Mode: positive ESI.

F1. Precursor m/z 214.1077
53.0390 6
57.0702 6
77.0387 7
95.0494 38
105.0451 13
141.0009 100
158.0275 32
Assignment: Best ion formula, uncertain: C10H16NO4+. This spectrum alone may not be enough to confirm it. Some main peaks are unassigned, so the spectrum may be mixed. RT 5.0 min.

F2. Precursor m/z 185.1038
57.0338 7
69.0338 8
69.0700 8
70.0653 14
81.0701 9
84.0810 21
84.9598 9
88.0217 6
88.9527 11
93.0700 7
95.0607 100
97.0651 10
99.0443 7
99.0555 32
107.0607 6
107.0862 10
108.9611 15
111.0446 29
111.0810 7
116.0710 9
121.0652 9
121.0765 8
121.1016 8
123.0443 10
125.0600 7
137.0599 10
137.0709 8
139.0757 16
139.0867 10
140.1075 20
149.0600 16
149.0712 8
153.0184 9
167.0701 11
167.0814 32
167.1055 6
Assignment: Best ion formula, uncertain: C7H13N4O2+. RT 5.3 min.
Assigned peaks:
57.0338 C3H5O+ loss of C4H8N4O
69.0338 C4H5O+ loss of C3H8N4O
69.0700 C5H9+ loss of C2H4N4O2
70.0653 C4H8N+ loss of C3H5N3O2
84.0810 C5H10N+ loss of C2H3N3O2
95.0607 C5H7N2+ loss of C2H6N2O2
99.0443 C5H7O2+ loss of C2H6N4
99.0555 C4H7N2O+ loss of C3H6N2O
107.0607 C6H7N2+ loss of CH6N2O2
116.0710 C5H10NO2+ loss of C2H3N3
167.0701 C7H9N3O2+•

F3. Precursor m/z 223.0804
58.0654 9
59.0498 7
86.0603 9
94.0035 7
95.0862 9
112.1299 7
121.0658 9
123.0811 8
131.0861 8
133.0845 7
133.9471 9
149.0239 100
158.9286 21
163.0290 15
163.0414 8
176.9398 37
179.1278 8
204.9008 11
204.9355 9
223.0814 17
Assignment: Fragments with one fitting formula: 131.0861 C10H11+, 123.0811 C8H11O+, 95.0862 C7H11+, 86.0603 C4H8NO+, 59.0498 C3H7O+, 58.0654 C3H8N+. RT 5.2 min.

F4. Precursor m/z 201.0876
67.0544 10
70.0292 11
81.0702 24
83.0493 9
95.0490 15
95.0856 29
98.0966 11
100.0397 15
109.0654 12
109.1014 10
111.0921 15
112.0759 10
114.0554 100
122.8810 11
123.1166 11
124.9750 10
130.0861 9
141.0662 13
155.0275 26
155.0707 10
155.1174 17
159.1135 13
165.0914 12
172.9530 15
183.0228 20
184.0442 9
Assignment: Best ion formula, uncertain: C8H13N2O4+. RT 5.3 min.
Assigned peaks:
67.0544 C5H7+ loss of C3H6N2O4
70.0292 C3H4NO+ loss of C5H9NO3
81.0702 C6H9+ loss of C2H4N2O4
83.0493 C5H7O+ loss of C3H6N2O3
95.0490 C6H7O+ loss of C2H6N2O3
95.0856 C7H11+ loss of CH2N2O4
98.0966 C6H12N+ loss of C2HNO4
100.0397 C4H6NO2+ loss of C4H7NO2
109.0654 C7H9O+ loss of CH4N2O3
111.0921 C6H11N2+ loss of C2H2O4
112.0759 C6H10NO+ loss of C2H3NO3
114.0554 C5H8NO2+ loss of C3H5NO2
130.0861 C6H12NO2+ loss of C2HNO2
141.0662 C6H9N2O2+ loss of C2H4O2

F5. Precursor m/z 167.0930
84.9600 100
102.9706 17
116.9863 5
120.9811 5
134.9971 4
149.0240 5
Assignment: Best ion formula, uncertain: C7H11N4O+. Another ion of the same compound would help confirm this. Some main peaks are unassigned, so the spectrum may be mixed. RT 5.0 min.

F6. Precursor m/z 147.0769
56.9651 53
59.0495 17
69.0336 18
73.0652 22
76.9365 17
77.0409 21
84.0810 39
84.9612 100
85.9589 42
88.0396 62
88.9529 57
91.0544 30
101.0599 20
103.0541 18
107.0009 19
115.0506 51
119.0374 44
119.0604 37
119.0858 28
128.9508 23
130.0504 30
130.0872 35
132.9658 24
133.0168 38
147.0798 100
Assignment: C5H11N2O3+; most likely C5H10N2O3 as [M+H]+. No structure assigned. RT 5.6 min.

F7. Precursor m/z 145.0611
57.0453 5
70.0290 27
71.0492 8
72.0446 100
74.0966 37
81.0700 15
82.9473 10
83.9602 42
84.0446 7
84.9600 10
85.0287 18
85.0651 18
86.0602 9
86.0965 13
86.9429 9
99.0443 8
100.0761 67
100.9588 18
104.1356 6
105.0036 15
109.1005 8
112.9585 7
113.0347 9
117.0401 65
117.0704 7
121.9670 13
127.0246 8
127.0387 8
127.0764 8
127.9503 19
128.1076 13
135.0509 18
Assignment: The ion is C5H9N2O3+. A better scan would help confirm this. Some main peaks are unassigned, so the spectrum may be mixed. RT 5.6 min.

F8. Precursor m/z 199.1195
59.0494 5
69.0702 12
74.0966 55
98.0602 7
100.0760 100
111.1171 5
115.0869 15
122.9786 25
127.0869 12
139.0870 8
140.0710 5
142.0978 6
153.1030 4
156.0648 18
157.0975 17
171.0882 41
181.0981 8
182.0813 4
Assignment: C8H15N4O2+; most likely C8H14N4O2 as [M+H]+. No structure assigned. RT 5.6 min.
Assigned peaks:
59.0494 C3H7O+ loss of C5H8N4O
69.0702 C5H9+ loss of C3H6N4O2
74.0966 C4H12N+ loss of C4H3N3O2
98.0602 C5H8NO+ loss of C3H7N3O
100.0760 C5H10NO+ loss of C3H5N3O
115.0869 C5H11N2O+ loss of C3H4N2O
127.0869 C6H11N2O+ loss of C2H4N2O
139.0870 C7H11N2O+ loss of CH4N2O
140.0710 C7H10NO2+ loss of CH5N3
142.0978 C6H12N3O+ loss of C2H3NO
156.0648 C5H8N4O2+•
157.0975 C7H13N2O2+ loss of CH2N2
171.0882 C6H11N4O2+ loss of C2H4

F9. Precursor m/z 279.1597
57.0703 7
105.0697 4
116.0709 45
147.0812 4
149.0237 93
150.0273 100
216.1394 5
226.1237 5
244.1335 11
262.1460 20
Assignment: C16H23O4+; most likely C16H22O4 as [M+H]+. No structure assigned. Some main peaks are unassigned, so the spectrum may be mixed. RT 5.0 min.

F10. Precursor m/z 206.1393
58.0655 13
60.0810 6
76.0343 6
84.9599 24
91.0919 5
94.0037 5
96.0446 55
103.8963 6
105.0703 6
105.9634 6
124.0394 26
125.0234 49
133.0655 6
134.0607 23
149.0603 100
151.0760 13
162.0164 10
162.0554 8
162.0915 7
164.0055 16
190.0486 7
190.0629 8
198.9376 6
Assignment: Best ion formula, uncertain: C9H20NO4+. A better scan would help confirm this. Some main peaks are unassigned, so the spectrum may be mixed. RT 5.4 min.

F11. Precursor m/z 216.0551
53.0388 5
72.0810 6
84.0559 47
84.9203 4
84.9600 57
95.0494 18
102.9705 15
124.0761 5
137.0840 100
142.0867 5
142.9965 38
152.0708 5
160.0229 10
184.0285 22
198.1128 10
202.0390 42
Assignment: Losses from the precursor: CH4O to 184.0285. Fragments with one fitting formula: 152.0708 C8H10NO2+, 95.0494 C6H7O+, 84.0559 C3H6N3+, 72.0810 C4H10N+. RT 5.6 min.

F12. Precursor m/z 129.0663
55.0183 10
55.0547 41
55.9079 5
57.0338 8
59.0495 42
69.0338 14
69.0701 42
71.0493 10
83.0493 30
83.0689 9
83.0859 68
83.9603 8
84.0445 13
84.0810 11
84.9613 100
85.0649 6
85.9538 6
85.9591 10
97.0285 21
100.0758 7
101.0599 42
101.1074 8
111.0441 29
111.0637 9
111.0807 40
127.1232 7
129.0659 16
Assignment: The ion is C5H9N2O2+. RT 5.1 min.

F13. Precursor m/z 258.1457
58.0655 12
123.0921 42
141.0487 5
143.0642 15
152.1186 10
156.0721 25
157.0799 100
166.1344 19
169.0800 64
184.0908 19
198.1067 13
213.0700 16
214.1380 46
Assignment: Fragments with one fitting formula: 166.1344 C9H16N3+, 152.1186 C8H14N3+, 123.0921 C7H11N2+, 58.0655 C3H8N+. RT 5.2 min.

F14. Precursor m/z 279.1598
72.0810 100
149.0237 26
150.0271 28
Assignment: The ion is C16H23O4+. Some main peaks are unassigned, so the spectrum may be mixed. RT 5.3 min.

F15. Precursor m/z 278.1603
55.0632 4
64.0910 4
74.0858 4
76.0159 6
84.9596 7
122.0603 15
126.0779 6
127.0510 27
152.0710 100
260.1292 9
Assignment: Best ion formula, uncertain: C12H24NO6+. Another ion of the same compound would help confirm this. RT 4.9 min.
Assigned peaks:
122.0603 C7H8NO+ loss of C5H16O5
152.0710 C8H10NO2+ loss of C4H14O4

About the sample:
Mass spectrometer: Q Exactive
Study design: Swiss wastewater treatment plant effluent samples were measured by LC-HRMS/MS for retrospective non-target analysis in regulatory water monitoring. Samples come from many plants collected in two different weeks.
Preparation in this study: Wastewater effluent samples, LC-HRMS/MS on Q Exactive, positive ionisation mode.
Method: positive mode LC-MS/MS Q Exactive
Material: wastewater effluent
Data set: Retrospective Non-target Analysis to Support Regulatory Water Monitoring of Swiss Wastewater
